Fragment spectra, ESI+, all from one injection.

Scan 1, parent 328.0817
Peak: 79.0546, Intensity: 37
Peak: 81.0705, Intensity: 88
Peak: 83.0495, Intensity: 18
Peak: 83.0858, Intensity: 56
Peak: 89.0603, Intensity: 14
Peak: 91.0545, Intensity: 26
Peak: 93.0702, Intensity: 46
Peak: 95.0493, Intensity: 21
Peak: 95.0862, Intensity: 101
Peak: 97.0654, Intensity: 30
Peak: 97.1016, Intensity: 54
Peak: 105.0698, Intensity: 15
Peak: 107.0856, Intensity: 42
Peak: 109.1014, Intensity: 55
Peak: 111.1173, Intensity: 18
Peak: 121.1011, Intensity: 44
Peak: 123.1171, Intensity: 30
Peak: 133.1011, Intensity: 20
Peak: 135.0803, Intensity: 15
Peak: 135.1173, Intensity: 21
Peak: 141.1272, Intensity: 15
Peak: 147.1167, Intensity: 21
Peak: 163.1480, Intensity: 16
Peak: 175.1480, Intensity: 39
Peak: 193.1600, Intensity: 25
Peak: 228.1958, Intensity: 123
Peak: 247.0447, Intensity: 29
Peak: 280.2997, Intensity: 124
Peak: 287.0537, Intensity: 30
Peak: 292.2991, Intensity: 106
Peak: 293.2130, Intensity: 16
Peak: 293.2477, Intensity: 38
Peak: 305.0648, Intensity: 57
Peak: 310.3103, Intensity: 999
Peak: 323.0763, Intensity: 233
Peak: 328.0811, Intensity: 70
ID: Small ions: 109.1014 C8H13+, 97.1016 C7H13+, 95.0862 C7H11+, 83.0858 C6H11+. Elutes at 615 s.

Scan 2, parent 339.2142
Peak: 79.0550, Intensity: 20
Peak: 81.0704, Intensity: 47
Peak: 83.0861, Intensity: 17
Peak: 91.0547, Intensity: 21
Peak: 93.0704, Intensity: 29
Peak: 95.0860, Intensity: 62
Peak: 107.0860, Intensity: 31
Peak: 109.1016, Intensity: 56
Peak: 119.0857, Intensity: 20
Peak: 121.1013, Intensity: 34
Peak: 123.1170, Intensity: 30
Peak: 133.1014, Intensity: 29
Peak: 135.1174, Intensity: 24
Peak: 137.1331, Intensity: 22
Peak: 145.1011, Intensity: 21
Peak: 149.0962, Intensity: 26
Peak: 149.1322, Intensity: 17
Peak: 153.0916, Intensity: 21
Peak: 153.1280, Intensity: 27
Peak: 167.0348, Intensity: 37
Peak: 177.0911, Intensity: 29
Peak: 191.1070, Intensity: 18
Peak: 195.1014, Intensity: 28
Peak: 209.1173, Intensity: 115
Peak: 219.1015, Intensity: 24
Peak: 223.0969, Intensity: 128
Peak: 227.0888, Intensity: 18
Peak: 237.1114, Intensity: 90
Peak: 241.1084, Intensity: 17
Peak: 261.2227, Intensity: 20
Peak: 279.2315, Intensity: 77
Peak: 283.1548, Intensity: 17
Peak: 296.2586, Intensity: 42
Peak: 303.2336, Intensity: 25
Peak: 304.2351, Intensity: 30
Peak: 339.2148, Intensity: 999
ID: Small ions: 153.1280 C10H17O+, 145.1011 C11H13+, 137.1331 C10H17+, 135.1174 C10H15+, 133.1014 C10H13+, 123.1170 C9H15+, 121.1013 C9H13+, 119.0857 C9H11+, 109.1016 C8H13+, 107.0860 C8H11+, 95.0860 C7H11+, 93.0704 C7H9+, 91.0547 C7H7+, 83.0861 C6H11+, 81.0704 C6H9+. Elutes at 617 s.

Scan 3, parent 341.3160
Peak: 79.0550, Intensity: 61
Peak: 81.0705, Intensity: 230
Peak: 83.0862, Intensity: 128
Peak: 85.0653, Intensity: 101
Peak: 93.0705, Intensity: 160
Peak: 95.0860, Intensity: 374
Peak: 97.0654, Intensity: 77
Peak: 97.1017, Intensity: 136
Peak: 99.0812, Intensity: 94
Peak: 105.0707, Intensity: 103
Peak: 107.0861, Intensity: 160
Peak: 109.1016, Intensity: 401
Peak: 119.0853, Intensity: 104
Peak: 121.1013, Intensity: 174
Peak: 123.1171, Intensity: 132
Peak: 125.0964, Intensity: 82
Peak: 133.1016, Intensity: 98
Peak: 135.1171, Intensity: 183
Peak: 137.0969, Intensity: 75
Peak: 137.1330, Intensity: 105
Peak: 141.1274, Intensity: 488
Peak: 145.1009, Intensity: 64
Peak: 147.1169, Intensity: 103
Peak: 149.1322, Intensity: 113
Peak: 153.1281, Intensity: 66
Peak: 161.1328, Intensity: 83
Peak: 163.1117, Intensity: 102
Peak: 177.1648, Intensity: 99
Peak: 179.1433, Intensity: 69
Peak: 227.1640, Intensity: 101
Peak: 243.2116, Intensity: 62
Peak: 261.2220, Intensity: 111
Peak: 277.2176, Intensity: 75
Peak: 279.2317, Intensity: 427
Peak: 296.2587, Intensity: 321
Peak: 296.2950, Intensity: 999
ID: Tentative composition C20H41N2O2+. This ion alone may not settle the call. Elutes at 618 s.
Peak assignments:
  296.2950 C19H38NO+ (loss of CH3NO)
  296.2587 C18H34NO2+ (loss of C2H7N)
  179.1433 C12H19O+
  177.1648 C13H21+
  163.1117 C11H15O+
  161.1328 C12H17+
  153.1281 C10H17O+
  149.1322 C11H17+
  147.1169 C11H15+
  145.1009 C11H13+
  141.1274 C9H17O+
  137.1330 C10H17+
  137.0969 C9H13O+
  135.1171 C10H15+
  133.1016 C10H13+
  125.0964 C8H13O+
  123.1171 C9H15+
  121.1013 C9H13+
  119.0853 C9H11+
  109.1016 C8H13+
  107.0861 C8H11+
  105.0707 C8H9+
  99.0812 C6H11O+
  97.1017 C7H13+
  97.0654 C6H9O+
  95.0860 C7H11+
  93.0705 C7H9+
  85.0653 C5H9O+
  83.0862 C6H11+
  81.0705 C6H9+
  79.0550 C6H7+

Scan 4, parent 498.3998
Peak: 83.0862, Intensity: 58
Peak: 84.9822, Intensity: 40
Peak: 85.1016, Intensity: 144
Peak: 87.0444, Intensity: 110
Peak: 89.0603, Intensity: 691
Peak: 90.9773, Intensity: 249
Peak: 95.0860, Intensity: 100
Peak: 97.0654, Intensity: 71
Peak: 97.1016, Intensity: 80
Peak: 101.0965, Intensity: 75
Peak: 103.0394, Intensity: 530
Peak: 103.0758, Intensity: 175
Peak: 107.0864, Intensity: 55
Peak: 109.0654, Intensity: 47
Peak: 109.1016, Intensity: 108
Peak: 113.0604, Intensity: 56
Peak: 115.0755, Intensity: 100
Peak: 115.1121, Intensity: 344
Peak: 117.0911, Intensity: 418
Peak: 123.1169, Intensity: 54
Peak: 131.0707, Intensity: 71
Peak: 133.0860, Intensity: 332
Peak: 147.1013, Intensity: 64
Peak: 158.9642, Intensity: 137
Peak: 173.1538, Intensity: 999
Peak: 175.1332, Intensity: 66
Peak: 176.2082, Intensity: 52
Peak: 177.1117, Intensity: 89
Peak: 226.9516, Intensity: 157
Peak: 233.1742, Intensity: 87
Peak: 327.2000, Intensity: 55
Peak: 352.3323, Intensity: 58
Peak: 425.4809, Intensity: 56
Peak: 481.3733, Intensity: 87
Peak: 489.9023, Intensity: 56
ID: Ion C25H56NO8+, likely [M+NH4]+ of C25H52O8; structure open. Class: Organooxygen compounds. Elutes at 620 s.
Peak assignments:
  481.3733 C25H53O8+ (loss of NH3)
  233.1742 C12H25O4+
  177.1117 C8H17O4+
  175.1332 C9H19O3+
  173.1538 C10H21O2+
  147.1013 C7H15O3+
  133.0860 C6H13O3+
  131.0707 C6H11O3+
  123.1169 C9H15+
  117.0911 C6H13O2+
  115.1121 C7H15O+
  115.0755 C6H11O2+
  113.0604 C6H9O2+
  109.1016 C8H13+
  109.0654 C7H9O+
  107.0864 C8H11+
  103.0758 C5H11O2+
  103.0394 C4H7O3+
  101.0965 C6H13O+
  97.1016 C7H13+
  97.0654 C6H9O+
  95.0860 C7H11+
  89.0603 C4H9O2+
  87.0444 C4H7O2+
  85.1016 C6H13+
  83.0862 C6H11+

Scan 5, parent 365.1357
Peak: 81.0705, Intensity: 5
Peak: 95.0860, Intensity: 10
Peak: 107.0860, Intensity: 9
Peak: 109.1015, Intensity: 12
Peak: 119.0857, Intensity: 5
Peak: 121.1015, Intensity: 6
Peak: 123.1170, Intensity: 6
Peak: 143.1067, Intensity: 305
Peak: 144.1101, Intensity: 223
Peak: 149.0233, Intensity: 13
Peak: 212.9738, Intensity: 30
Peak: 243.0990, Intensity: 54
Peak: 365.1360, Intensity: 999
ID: Ion C20H22NaO5+, likely [M+Na]+ of C20H22O5; structure open. This scan alone may not settle the call. Elutes at 626 s.
Peak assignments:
  365.1360 C20H22NaO5+ precursor
  243.0990 C13H16NaO3+
  149.0233 C8H5O3+
  143.1067 C8H15O2+

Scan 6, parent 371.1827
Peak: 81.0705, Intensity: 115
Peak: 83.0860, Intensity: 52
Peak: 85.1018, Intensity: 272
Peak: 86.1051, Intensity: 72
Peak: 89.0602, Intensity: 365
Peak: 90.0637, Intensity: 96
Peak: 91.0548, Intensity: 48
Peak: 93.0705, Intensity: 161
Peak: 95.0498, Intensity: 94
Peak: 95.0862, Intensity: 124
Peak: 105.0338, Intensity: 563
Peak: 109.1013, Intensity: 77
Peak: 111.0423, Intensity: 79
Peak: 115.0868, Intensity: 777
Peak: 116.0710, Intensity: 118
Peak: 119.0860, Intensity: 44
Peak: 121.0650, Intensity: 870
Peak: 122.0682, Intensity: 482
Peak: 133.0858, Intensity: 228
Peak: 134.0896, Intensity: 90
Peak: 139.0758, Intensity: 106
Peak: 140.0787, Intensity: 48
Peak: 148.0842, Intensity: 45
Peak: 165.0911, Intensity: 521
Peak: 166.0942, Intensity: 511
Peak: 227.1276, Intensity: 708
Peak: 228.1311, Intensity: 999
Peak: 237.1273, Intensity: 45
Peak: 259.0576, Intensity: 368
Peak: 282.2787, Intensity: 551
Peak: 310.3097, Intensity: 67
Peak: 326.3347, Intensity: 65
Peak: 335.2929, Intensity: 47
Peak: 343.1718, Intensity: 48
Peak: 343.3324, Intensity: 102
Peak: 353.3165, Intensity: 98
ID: Small ions: 139.0758 C8H11O2+, 133.0858 C6H13O3+, 121.0650 C8H9O+, 116.0710 C5H10NO2+, 115.0868 C5H11N2O+, 109.1013 C8H13+, 95.0862 C7H11+, 95.0498 C6H7O+, 93.0705 C7H9+, 89.0602 C4H9O2+, 85.1018 C6H13+, 83.0860 C6H11+. Elutes at 643 s.

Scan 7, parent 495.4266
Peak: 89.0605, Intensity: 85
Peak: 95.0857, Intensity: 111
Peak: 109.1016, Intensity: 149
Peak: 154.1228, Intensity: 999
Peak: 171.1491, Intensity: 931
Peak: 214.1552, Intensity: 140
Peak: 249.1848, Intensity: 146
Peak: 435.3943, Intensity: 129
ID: Tentative composition C28H55N4O3+. Elutes at 645 s.
Peak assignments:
  435.3943 C27H51N2O2+ (loss of CH4N2O)
  249.1848 C16H25O2+
  214.1552 C10H20N3O2+
  171.1491 C9H19N2O+
  154.1228 C9H16NO+
  109.1016 C8H13+
  95.0857 C7H11+

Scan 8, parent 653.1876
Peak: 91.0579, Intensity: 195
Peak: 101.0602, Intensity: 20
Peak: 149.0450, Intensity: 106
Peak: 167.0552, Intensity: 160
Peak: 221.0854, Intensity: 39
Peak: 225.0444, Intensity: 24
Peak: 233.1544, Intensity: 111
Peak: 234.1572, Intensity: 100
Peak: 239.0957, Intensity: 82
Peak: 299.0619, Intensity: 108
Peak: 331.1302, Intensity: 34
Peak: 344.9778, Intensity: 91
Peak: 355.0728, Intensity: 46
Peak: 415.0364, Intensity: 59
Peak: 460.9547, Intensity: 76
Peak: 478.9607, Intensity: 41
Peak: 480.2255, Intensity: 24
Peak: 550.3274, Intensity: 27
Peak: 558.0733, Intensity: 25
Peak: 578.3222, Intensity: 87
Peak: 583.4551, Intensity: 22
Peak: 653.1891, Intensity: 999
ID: Small ions: 149.0450 C5H9O5+, 101.0602 C5H9O2+. Elutes at 650 s.

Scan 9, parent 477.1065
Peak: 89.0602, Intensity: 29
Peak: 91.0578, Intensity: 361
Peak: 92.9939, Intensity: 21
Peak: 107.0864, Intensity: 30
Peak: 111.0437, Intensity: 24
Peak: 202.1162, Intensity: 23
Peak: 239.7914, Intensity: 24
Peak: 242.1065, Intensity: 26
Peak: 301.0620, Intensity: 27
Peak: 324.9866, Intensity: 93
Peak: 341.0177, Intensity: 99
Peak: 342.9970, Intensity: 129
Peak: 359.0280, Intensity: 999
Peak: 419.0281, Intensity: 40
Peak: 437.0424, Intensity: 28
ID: Likely siloxane background ion. Elutes at 652 s.

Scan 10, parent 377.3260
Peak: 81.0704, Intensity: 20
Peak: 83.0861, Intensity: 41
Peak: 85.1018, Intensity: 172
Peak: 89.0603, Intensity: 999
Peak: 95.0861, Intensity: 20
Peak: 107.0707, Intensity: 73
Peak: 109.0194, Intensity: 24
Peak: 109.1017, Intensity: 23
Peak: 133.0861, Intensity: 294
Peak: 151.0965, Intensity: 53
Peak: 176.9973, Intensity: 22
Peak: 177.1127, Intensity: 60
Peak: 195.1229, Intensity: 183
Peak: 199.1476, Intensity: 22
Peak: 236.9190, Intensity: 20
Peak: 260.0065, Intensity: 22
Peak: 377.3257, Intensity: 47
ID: [M+H]+ of C21H44O5; a weak lead is 2-[2-[2-(2-tridecoxyethoxy)ethoxy]ethoxy]ethanol, CCCCCCCCCCCCCOCCOCCOCCOCCO or something close to it. Class: Organooxygen compounds. Elutes at 666 s.
Peak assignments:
  377.3257 C21H45O5+ precursor
  195.1229 C8H19O5+
  151.0965 C6H15O4+
  107.0707 C4H11O3+
  85.1018 C6H13+
  83.0861 C6H11+
Ranked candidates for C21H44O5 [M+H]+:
  2-[2-[2-(2-tridecoxyethoxy)ethoxy]ethoxy]ethanol, CCCCCCCCCCCCCOCCOCCOCCOCCO: 0.62
  none of these: 0.38

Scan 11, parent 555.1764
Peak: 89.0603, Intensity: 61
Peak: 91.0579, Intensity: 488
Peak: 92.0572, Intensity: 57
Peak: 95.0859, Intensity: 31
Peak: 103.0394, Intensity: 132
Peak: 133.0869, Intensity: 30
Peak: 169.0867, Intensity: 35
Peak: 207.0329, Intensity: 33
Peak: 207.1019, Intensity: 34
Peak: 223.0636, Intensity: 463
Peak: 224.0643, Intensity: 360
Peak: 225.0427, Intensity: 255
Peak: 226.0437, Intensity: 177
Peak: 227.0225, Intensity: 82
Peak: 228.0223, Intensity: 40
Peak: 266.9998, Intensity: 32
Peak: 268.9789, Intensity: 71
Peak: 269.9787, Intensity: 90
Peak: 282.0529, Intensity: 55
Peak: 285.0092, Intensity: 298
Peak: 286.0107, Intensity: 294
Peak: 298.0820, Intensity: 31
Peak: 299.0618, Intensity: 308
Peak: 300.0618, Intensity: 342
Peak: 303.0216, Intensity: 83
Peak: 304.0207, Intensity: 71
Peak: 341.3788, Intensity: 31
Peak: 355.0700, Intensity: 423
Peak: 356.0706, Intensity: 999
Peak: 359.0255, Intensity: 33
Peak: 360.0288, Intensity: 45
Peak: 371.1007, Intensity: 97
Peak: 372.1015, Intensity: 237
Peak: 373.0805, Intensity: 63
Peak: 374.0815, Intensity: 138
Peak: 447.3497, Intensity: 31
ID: Small ions: 103.0394 C4H7O3+, 89.0603 C4H9O2+. Elutes at 670 s.

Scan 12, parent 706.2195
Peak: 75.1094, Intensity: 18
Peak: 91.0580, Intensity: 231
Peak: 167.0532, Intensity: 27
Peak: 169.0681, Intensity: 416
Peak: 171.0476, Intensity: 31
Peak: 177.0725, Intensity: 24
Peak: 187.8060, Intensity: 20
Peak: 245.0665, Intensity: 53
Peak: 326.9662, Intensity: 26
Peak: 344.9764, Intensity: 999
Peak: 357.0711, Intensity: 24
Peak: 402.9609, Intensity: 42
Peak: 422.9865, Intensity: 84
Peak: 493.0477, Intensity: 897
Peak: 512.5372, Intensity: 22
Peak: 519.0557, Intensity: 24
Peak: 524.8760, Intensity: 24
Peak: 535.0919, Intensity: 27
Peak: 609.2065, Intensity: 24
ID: Formula candidates: C24H45NNaO19S+ 0.08. Elutes at 679 s.

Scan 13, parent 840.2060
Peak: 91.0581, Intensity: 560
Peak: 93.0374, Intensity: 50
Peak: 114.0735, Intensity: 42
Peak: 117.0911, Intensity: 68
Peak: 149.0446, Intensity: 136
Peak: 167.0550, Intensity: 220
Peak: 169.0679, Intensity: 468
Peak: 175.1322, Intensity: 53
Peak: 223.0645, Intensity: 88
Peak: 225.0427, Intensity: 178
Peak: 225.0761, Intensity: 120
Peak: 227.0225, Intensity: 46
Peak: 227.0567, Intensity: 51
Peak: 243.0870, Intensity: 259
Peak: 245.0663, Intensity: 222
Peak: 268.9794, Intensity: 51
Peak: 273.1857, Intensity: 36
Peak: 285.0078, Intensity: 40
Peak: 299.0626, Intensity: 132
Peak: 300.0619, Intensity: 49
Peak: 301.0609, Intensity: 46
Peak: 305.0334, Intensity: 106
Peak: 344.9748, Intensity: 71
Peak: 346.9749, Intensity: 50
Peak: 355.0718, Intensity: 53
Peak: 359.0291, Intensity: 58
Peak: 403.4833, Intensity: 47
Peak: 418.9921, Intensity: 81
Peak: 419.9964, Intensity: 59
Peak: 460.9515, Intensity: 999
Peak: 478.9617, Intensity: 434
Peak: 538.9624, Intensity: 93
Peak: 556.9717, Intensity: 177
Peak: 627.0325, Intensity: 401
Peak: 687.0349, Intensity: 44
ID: Small ions: 149.0446 C5H9O5+, 117.0911 C6H13O2+. Elutes at 694 s.

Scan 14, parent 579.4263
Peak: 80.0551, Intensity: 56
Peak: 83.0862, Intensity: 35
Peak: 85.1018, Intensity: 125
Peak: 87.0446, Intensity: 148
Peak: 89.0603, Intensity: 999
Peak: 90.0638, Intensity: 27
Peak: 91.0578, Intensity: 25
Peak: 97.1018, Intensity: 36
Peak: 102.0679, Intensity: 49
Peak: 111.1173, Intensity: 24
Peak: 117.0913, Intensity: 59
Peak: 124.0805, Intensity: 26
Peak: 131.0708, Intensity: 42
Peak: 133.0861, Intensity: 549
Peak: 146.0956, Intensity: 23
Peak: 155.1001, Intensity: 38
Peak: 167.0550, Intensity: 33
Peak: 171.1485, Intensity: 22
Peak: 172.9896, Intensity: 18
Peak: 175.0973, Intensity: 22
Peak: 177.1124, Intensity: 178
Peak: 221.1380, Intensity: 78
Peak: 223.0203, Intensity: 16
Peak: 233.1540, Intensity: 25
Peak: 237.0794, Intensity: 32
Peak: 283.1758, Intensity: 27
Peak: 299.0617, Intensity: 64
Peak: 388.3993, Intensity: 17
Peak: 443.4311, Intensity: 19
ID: Small ions: 133.0861 C6H13O3+, 117.0913 C6H13O2+, 89.0603 C4H9O2+, 87.0446 C4H7O2+, 85.1018 C6H13+. Formula candidates: C34H59O7+ 0.37. Elutes at 697 s.

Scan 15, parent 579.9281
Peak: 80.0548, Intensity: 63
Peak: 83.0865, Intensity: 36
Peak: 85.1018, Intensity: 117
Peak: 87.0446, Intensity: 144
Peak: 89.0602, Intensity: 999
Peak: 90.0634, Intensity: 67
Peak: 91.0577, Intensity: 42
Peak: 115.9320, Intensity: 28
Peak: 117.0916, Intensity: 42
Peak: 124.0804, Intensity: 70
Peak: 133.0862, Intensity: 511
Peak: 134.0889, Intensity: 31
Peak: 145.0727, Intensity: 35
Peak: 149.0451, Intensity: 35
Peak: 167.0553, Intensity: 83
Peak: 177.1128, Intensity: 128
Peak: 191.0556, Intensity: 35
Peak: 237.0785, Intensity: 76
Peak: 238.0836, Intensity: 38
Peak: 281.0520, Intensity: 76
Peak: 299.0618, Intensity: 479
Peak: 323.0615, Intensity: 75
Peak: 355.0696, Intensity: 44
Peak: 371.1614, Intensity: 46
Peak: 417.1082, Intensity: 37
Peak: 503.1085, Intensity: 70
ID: Small ions: 133.0862 C6H13O3+, 89.0602 C4H9O2+, 87.0446 C4H7O2+, 85.1018 C6H13+. Elutes at 697 s.

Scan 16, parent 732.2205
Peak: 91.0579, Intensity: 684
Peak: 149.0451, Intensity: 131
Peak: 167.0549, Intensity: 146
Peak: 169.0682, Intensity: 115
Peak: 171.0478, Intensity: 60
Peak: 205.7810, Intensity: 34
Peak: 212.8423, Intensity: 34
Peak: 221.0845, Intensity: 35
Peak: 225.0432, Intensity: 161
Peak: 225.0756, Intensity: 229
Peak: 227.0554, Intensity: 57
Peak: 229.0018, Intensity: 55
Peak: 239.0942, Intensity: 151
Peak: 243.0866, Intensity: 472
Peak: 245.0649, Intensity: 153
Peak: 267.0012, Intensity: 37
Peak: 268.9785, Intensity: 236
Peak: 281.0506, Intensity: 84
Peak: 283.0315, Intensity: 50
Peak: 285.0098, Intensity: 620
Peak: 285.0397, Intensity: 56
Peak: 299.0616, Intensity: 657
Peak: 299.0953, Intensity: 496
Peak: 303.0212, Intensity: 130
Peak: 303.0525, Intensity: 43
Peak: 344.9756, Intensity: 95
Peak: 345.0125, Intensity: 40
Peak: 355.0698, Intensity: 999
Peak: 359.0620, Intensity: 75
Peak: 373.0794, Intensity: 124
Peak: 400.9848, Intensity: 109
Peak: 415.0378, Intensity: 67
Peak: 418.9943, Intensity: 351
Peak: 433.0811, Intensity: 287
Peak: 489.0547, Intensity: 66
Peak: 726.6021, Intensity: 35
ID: Likely siloxane background ion. This scan alone may not settle the call. Elutes at 768 s.

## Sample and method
MS platform: Q Exactive
Method: C18 reverse phase, Q Exactive
Run type: blank
Dataset: DOM samples from Aruba 2019
Tags: dissolved organic matter
